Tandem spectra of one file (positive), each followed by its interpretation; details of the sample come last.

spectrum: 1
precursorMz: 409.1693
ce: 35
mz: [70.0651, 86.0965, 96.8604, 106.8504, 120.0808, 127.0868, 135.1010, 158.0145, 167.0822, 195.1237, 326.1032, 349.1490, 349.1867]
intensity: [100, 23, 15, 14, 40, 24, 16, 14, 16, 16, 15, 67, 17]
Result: By mass alone: 135.1010 C6H15O3+, 127.0868 C6H11N2O+, 120.0808 C8H10N+, 86.0965 C5H12N+, 70.0651 C4H8N+. Commonly read as 120.0808 (phenylalanine immonium), 86.0965 (leucine or isoleucine immonium), 70.0651 (proline immonium), though other structures fit. No confident formula. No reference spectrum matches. RT = 1.7 min

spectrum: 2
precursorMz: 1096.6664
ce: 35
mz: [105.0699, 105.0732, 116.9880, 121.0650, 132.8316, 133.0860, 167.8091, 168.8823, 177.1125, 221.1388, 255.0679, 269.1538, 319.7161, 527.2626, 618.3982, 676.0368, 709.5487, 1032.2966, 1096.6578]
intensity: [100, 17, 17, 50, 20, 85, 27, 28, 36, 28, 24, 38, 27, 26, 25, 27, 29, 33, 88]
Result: By mass alone: 121.0650 C8H9O+, 105.0699 C8H9+. No confident formula. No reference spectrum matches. RT = 1.7 min

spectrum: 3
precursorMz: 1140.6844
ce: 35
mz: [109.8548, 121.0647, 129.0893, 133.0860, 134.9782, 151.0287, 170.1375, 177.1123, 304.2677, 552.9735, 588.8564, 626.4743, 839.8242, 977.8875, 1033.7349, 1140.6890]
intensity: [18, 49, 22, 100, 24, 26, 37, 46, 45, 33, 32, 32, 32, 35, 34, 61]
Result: By mass alone: 121.0647 C8H9O+. No confident formula. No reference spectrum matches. RT = 1.7 min

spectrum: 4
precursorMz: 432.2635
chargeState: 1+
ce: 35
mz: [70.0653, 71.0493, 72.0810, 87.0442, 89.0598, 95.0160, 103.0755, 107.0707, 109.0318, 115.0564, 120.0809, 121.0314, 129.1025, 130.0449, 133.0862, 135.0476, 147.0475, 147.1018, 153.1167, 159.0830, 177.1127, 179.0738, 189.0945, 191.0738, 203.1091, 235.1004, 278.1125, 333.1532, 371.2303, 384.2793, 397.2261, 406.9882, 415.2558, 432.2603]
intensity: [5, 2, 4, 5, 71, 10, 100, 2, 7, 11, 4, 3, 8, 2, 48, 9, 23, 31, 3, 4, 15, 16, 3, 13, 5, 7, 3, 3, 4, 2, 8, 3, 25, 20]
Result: By mass alone: 147.1018 C7H15O3+, 129.1025 C6H13N2O+, 103.0755 C5H11O2+, 89.0598 C4H9O2+. Commonly read as 89.0598 (polyethylene glycol unit), though other structures fit. No confident formula. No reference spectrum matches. RT = 1.7 min

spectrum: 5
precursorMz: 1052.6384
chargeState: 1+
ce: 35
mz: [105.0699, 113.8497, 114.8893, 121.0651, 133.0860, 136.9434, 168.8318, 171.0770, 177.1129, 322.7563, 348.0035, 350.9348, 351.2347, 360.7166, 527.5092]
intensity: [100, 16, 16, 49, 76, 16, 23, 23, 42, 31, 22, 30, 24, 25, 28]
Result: By mass alone: 171.0770 C7H11N2O3+, 121.0651 C8H9O+, 105.0699 C8H9+. No confident formula. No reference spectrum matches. RT = 1.7 min

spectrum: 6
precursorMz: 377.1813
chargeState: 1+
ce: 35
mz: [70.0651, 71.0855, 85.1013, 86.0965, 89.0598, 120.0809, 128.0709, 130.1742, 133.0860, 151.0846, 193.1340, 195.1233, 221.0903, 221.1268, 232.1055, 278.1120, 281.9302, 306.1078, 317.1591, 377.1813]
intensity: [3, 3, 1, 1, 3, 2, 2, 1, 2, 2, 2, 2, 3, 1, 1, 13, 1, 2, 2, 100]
assignment: ["C4H8N+", "C5H11+", "C6H13+", "C5H12N+", "C4H9O2+", "C8H10N+", "C6H10NO2+", null, null, "C6H12N2NaO+", "C11H17N2O+ (loss of C5H9N2NaO4)", null, "C9H14N2NaO3+ (loss of C7H12N2O2)", "C10H18N2NaO2+ (loss of C6H8N2O3)", "C10H15N3NaO2+ (loss of C6H11NO3)", "C11H17N3NaO4+ (loss of C5H9NO)", null, null, "C14H22N4NaO3+ (loss of C2H4O2)", "precursor"]
Result: Tentative composition C16H26N4NaO5+. Estimated probability 0.75. The spectrum may be mixed. RT = 1.7 min

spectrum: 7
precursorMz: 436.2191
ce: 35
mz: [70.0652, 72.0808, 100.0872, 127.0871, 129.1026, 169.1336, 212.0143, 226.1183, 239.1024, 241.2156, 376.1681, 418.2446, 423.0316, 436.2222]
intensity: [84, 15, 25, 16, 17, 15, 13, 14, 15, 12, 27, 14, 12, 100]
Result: By mass alone: 169.1336 C9H17N2O+, 129.1026 C6H13N2O+, 127.0871 C6H11N2O+, 100.0872 C4H10N3+, 72.0808 C4H10N+, 70.0652 C4H8N+. Commonly read as 70.0652 (proline immonium), though other structures fit. No confident formula. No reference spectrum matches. RT = 1.8 min

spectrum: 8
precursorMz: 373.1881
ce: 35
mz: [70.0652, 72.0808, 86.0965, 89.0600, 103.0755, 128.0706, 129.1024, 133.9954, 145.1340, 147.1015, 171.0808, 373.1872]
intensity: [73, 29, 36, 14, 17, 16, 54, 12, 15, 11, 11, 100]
assignment: ["C4H8N+", "C4H10N+", "C5H12N+", null, "C5H11O2+", "C6H10NO2+", "C6H13N2O+", null, "C7H17N2O+", "C7H15O3+", "C12H11O+", "precursor"]
Result: Tentative composition C19H25N4O4+. This scan alone may not settle the call. Estimated probability 0.74. RT = 1.8 min

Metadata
Species: Homo sapiens
Mass spectrometer: Obitrap ID-X Tribrid
Study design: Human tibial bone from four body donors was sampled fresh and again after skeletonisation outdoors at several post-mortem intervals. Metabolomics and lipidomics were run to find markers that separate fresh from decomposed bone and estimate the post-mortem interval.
Method: reversed-phase C18, positive ESI, lipidomics
Clinical group: deceased body donor
Time: 2-10 days (fresh, pre-placement)
Material: tibial bone
Decomposition stage: Fresh
Dataset: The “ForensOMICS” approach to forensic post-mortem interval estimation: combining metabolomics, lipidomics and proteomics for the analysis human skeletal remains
